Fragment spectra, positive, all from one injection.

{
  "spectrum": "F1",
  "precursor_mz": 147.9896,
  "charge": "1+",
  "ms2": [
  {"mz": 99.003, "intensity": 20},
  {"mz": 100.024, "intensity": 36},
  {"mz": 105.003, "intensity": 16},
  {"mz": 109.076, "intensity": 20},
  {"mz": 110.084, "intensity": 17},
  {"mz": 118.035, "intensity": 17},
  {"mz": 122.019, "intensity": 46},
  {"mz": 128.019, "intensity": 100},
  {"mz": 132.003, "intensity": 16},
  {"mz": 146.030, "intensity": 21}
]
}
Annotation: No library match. Formula: undetermined. Retention 303 s.

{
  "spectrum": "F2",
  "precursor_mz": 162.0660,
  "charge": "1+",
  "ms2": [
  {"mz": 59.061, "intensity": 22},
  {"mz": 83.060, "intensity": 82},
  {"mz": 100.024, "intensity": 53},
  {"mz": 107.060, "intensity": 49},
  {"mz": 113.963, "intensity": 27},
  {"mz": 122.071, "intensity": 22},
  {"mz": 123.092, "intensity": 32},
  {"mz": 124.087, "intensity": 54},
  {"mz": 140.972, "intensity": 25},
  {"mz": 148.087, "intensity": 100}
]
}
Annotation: Tentative composition C8H8N3O+. Some main peaks are unassigned, so the spectrum may be mixed. Retention 507 s.

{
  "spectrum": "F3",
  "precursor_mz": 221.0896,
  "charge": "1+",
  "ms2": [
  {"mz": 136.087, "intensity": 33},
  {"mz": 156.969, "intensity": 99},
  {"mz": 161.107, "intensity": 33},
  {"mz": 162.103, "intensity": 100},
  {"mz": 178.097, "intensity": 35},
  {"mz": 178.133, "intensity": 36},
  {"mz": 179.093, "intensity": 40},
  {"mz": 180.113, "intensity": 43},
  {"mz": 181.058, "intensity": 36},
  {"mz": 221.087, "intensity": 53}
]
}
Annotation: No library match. Formula: undetermined. Retention 705 s.

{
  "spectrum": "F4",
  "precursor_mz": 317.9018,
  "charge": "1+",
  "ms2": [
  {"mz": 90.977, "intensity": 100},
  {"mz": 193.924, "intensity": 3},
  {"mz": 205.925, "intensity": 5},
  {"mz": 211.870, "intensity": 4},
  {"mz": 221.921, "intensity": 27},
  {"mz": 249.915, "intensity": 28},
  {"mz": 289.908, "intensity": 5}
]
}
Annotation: Reads as inorganic or metal-containing ion. Estimated probability 0.80. Retention 710 s.

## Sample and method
Source given for the study: food fermentation metagenome
Acquired on: Q Exactive
Preparation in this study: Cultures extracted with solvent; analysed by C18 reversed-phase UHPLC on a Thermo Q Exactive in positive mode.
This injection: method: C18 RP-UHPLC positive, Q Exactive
Dataset: cheese cultures - Jan 2018
